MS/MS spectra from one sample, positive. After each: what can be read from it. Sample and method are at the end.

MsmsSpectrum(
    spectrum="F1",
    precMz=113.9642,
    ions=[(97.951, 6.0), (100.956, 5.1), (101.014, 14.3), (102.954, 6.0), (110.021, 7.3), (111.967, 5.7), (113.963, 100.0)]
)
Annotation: Likely inorganic or metal-containing ion. RT = 9.9 min

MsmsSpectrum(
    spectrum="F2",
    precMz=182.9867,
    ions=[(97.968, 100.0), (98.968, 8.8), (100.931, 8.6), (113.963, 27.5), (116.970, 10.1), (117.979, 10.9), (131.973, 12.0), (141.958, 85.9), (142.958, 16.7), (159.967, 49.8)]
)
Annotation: Likely inorganic or metal-containing ion. RT = 10.0 min

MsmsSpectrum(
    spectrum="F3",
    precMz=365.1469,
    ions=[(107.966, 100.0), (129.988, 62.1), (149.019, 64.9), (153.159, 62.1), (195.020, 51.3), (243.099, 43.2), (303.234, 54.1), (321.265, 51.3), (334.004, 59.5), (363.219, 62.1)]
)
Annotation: Ion formula probably C19H22N2NaO4+. Another ion of the same compound would help confirm this. RT = 9.6 min

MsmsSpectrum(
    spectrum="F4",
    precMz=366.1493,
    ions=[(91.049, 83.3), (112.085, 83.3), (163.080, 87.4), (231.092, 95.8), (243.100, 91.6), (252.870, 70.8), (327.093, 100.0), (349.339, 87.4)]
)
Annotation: Ion formula probably C16H25NNaO7+. Another ion of the same compound would help confirm this. RT = 9.4 min

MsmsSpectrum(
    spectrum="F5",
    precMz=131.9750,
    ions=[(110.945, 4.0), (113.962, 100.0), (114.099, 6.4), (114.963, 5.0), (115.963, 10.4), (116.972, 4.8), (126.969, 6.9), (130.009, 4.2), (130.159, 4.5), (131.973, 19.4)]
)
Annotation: Likely inorganic or metal-containing ion. RT = 10.0 min

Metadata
Source: Homo sapiens
Acquired on: maXis
Material: skin swab
Data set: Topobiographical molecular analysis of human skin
